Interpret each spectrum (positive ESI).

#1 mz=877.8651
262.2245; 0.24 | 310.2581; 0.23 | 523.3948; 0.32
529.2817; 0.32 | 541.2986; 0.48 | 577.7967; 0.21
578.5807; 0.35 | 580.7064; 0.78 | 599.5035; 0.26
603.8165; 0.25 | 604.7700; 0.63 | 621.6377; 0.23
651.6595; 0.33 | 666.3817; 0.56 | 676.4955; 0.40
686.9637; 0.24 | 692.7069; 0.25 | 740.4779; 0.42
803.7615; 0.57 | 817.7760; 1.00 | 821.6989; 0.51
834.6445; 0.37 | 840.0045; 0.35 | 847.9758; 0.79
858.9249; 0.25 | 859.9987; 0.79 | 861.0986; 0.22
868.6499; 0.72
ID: Ion formula probably C56H113N2O4+. This ion alone may not settle the call. Some main peaks are unassigned, so the spectrum may be mixed. Eluted at 74.8 min.

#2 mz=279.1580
95.0851; 0.41 C7H11+ | 97.0642; 0.16 C6H9O+ | 99.0424; 0.13
106.8566; 0.10 | 109.1010; 0.41 C8H13+ | 121.1010; 0.26 C9H13+
123.0802; 0.34 C8H11O+ | 135.1167; 0.26 C10H15+ | 135.1464; 0.11
137.0957; 0.33 C9H13O+ | 137.1321; 0.17 C10H17+ | 144.1431; 0.11
149.0228; 1.00 C8H5O3+ | 159.1167; 0.13 C12H15+ | 161.1326; 0.11 C12H17+
163.1099; 0.13 | 167.1719; 0.13 | 177.1262; 0.13 C12H17O+
199.0745; 0.13 C13H11O2+ (C3H12O2 lost) | 201.0450; 0.25 | 227.8809; 0.11
243.2102; 0.16 | 261.1669; 0.11 | 261.2207; 0.22
262.2238; 0.19
ID: Likely formula C16H22O4 ([M+H]+, ion C16H23O4+). Likely class: Benzene and substituted derivatives. Eluted at 74.8 min.

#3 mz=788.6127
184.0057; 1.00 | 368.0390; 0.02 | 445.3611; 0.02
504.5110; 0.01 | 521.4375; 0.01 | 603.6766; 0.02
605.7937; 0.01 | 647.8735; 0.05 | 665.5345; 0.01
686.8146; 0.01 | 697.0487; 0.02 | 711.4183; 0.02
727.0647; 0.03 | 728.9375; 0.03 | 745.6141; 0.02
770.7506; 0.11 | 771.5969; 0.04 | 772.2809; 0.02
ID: Ion formula probably C44H87NO8P+. A better scan would help confirm this. Eluted at 74.8 min.

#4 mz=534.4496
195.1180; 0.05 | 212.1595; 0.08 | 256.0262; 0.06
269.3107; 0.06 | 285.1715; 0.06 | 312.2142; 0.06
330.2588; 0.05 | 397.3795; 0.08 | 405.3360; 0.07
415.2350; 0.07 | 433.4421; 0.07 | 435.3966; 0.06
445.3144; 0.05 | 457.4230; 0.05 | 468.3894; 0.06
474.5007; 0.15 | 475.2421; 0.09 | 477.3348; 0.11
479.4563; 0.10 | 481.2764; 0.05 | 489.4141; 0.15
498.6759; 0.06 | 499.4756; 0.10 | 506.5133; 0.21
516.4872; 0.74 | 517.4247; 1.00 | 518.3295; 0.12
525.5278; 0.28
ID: Ion formula probably C33H60NO4+. Eluted at 74.9 min.

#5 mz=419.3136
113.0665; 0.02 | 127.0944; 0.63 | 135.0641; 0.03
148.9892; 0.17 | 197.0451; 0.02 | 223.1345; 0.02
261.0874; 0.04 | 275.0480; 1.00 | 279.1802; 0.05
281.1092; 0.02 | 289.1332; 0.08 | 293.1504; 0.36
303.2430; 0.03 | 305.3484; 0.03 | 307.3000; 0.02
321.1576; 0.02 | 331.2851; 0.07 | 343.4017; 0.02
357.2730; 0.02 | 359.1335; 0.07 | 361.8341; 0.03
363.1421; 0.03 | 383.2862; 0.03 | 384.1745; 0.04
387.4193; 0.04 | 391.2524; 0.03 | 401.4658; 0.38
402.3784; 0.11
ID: Ion formula C26H43O4+; adduct and structure open. A better scan would help confirm this. Some main peaks are unassigned, so the spectrum may be mixed. Eluted at 74.9 min.

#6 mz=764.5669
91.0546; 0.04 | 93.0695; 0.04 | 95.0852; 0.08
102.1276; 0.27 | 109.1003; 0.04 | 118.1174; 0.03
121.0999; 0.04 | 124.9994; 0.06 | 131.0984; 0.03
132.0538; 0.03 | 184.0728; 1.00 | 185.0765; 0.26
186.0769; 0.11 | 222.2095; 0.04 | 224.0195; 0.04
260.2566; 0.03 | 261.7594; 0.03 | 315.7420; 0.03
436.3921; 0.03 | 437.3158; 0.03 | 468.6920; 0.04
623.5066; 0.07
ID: By mass alone: 102.1276 C6H16N+, 95.0852 C7H11+. No formula scored well. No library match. Eluted at 74.9 min.

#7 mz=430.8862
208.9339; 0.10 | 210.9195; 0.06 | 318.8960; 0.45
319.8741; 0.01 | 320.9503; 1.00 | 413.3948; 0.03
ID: Likely inorganic or metal-containing ion. Eluted at 75.0 min.

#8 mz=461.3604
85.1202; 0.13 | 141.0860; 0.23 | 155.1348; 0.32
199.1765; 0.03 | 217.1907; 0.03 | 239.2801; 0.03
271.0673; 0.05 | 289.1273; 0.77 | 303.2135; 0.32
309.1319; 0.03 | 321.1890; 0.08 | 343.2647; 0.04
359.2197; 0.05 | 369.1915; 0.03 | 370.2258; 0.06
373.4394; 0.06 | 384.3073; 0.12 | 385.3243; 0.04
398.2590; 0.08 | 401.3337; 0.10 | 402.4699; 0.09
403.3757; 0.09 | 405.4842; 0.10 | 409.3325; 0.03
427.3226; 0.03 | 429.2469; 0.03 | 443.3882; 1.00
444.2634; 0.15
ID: Ion formula probably C29H49O4+. A better scan would help confirm this. Some main peaks are unassigned, so the spectrum may be mixed. Eluted at 75.0 min.

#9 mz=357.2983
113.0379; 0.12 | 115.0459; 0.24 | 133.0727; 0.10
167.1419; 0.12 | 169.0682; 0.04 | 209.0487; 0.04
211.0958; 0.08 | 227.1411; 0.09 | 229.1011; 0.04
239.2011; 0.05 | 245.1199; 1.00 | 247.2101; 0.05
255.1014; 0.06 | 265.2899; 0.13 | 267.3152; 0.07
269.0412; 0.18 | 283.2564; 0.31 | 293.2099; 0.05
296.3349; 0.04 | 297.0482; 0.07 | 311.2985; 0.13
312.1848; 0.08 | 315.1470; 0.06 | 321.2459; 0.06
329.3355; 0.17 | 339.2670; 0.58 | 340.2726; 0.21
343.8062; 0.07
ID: Ion formula probably C21H41O4+. A better scan would help confirm this. Some main peaks are unassigned, so the spectrum may be mixed. Eluted at 75.1 min.

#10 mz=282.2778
95.0854; 0.12 C7H11+ | 97.0646; 0.05 C6H9O+ | 97.1010; 0.18 C7H13+
100.0755; 0.08 C5H10NO+ | 107.0853; 0.04 C8H11+ | 109.1009; 0.10 C8H13+
111.0802; 0.06 C7H11O+ | 111.1166; 0.12 C8H15+ | 114.0911; 0.13 C6H12NO+
121.1009; 0.10 C9H13+ | 123.1165; 0.06 C9H15+ | 125.0957; 0.05 C8H13O+
128.1066; 0.10 C7H14NO+ | 135.1165; 0.13 C10H15+ | 137.1320; 0.04 C10H17+
139.1113; 0.05 C9H15O+ | 142.1222; 0.07 C8H16NO+ | 149.1321; 0.12 C11H17+
153.1270; 0.04 C10H17O+ | 156.1379; 0.05 C9H18NO+ | 163.1477; 0.08
170.1534; 0.05 C10H20NO+ | 177.1633; 0.06 | 184.1690; 0.04 C11H22NO+ (C7H14 lost)
191.1789; 0.05 | 247.2413; 0.40 C18H31+ (H2O + NH3 lost) | 265.2519; 0.34 C18H33O+ (NH3 lost)
282.2784; 1.00 C18H36NO+ precursor
ID: A weak lead: FA 18:1 amide, C18H35NO, [M+H]+. Eluted at 75.1 min.

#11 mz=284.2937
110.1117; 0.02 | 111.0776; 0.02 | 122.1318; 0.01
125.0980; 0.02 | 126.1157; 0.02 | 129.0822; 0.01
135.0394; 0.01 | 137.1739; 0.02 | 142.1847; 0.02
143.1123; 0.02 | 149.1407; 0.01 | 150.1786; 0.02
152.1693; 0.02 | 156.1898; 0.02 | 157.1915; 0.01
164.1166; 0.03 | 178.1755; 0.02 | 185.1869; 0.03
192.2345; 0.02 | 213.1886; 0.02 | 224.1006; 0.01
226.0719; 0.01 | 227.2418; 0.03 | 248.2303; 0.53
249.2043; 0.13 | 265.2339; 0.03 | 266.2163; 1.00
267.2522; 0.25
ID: Ion formula probably C18H38NO+. Some main peaks are unassigned, so the spectrum may be mixed. Eluted at 75.2 min.

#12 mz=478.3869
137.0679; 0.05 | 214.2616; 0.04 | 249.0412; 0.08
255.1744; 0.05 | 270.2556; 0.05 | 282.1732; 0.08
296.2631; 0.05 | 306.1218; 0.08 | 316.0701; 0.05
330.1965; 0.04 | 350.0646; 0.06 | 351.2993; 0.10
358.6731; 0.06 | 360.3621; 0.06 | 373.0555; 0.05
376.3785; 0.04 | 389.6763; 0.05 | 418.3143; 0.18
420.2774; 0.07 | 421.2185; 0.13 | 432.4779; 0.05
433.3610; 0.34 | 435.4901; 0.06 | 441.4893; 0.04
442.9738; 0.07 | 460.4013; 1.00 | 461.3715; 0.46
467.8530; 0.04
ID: Ion formula probably C29H52NO4+. A better scan would help confirm this. Eluted at 75.3 min.

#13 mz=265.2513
93.0696; 0.01 C7H9+ | 95.0854; 0.05 C7H11+ | 97.0646; 0.02 C6H9O+
97.1010; 0.06 C7H13+ | 107.0853; 0.01 C8H11+ | 109.1009; 0.05 C8H13+
111.0803; 0.02 C7H11O+ | 111.1166; 0.04 C8H15+ | 113.0956; 0.01
121.1010; 0.03 C9H13+ | 123.1165; 0.03 C9H15+ | 125.0960; 0.01 C8H13O+
125.1320; 0.01 C9H17+ | 135.1166; 0.04 C10H15+ | 137.1321; 0.02 C10H17+
139.1113; 0.01 C9H15O+ | 149.1321; 0.04 C11H17+ | 151.1476; 0.02 C11H19+
153.1269; 0.01 | 163.1478; 0.02 C12H19+ | 165.1634; 0.01 C12H21+
177.1632; 0.01 C13H21+ (C5H12O lost) | 191.1790; 0.01 C14H23+ (C4H10O lost) | 222.9761; 0.19
223.9774; 0.18 | 224.9781; 0.09 | 247.2414; 0.15 C18H31+ (H2O lost)
265.2517; 1.00 C18H33O+ precursor
ID: Ion formula C18H33O+; adduct and structure open. Likely class: Fatty Acyls. Eluted at 75.4 min.

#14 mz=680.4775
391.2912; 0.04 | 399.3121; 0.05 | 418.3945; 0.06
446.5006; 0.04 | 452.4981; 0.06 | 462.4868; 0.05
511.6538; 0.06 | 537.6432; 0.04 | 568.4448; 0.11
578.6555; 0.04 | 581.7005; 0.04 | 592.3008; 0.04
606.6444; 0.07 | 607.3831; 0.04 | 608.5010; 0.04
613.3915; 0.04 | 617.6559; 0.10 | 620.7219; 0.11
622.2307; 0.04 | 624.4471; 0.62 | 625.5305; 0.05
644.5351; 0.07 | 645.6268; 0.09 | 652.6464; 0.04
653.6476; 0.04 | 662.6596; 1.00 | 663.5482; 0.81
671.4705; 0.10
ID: Ion formula probably C42H67NO4P+. This ion alone may not settle the call. Some main peaks are unassigned, so the spectrum may be mixed. Eluted at 75.5 min.

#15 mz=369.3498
95.0852; 0.08 C7H11+ | 97.1009; 0.03 C7H13+ | 109.1009; 0.09 C8H13+
111.1166; 0.03 C8H15+ | 121.1007; 0.04 C9H13+ | 123.1162; 0.05 C9H15+
133.1008; 0.03 C10H13+ | 135.1163; 0.14 C10H15+ | 147.1163; 0.15 C11H15+
149.1318; 0.07 C11H17+ | 161.1319; 0.17 C12H17+ | 163.1474; 0.04 C12H19+
175.1474; 0.07 C13H19+ | 189.1631; 0.06 C14H21+ | 203.1787; 0.05 C15H23+
215.1784; 0.05 C16H23+ | 217.1945; 0.03 C16H25+ | 219.2099; 0.03 C16H27+
229.1938; 0.03 C17H25+ | 233.2251; 0.05 C17H29+ | 243.2098; 0.08 C18H27+
247.2404; 0.03 C18H31+ | 257.2260; 0.05 C19H29+ | 259.2406; 0.06 C19H31+
273.2563; 0.05 C20H33+ (C7H12 lost) | 287.2723; 0.04 C21H35+ (C6H10 lost) | 327.0769; 0.26
369.3505; 1.00 C27H45+ precursor
ID: Ion formula C27H45+; adduct and structure open. Likely class: Steroids and steroid derivatives. Eluted at 75.5 min.
Structure candidates, most likely first: Cholesterol, CC(C)CCCC(C)C1CCC2C3CC=C4CC(O)CCC4(C)C3CCC12C as [M+H-H2O]+: 0.30; 5-beta-cholestan-3-beta,6-beta-diol, CC(C)CCCC(C)C1CCC2C3CC(O)C4CC(O)CCC4(C)C3CCC12C as [M+H-2H2O]+: 0.09; CC(C)CCCC(C)C1CCC2C3CCC4CC(O)CC(O)C4(C)C3CCC12C as [M+H-2H2O]+: 0.04; 5beta-cholestane-3alpha,7alpha-diol, CC(C)CCCC(C)C1CCC2C3C(O)CC4CC(O)CCC4(C)C3CCC12C as [M+H-2H2O]+: 0.03; something else: 0.54

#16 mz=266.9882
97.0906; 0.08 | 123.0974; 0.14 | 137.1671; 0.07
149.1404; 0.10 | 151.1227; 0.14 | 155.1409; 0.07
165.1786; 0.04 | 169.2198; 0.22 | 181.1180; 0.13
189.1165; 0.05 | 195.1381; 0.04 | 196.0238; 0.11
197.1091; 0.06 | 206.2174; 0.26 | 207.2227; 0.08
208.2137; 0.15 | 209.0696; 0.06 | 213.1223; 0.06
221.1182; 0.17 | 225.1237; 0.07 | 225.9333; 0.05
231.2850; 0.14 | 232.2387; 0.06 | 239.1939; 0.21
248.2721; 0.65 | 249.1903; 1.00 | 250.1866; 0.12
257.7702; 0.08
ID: Likely inorganic or metal-containing ion. A better scan would help confirm this. Eluted at 75.6 min.

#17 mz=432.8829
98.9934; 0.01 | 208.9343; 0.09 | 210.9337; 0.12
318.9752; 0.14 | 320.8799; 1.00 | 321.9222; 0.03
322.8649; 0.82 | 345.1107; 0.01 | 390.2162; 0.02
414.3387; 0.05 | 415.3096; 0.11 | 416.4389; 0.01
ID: Likely inorganic or metal-containing ion. A better scan would help confirm this. Eluted at 75.7 min.

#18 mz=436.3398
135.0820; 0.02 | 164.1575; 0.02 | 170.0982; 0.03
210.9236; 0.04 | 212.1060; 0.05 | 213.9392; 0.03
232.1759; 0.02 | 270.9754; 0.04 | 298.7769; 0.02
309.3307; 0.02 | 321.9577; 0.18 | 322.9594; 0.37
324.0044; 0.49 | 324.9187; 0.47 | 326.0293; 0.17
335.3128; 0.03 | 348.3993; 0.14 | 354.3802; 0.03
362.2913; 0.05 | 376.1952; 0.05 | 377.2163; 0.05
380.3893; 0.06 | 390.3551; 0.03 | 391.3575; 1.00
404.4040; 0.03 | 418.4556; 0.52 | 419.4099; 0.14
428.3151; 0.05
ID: Ion formula probably C26H46NO4+. Some main peaks are unassigned, so the spectrum may be mixed. Eluted at 75.7 min.

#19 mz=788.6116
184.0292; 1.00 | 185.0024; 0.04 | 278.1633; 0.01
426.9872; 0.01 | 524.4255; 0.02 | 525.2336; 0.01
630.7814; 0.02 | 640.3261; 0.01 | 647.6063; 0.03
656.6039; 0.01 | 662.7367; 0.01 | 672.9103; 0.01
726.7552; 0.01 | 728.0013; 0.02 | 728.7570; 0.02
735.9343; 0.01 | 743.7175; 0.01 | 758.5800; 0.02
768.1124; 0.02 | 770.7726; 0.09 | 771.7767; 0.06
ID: Ion formula probably C44H87NO8P+. A better scan would help confirm this. Eluted at 76.0 min.

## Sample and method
Source: Mus musculus
Mass spectrometer: LTQ Orbitrap Velos
Time: 6 days
Treatment: wild-type West Nile virus
Extract: MPLEx chloroform/methanol, lipid phase
Material: brain cortex
Strain: C57BL/6J
Method: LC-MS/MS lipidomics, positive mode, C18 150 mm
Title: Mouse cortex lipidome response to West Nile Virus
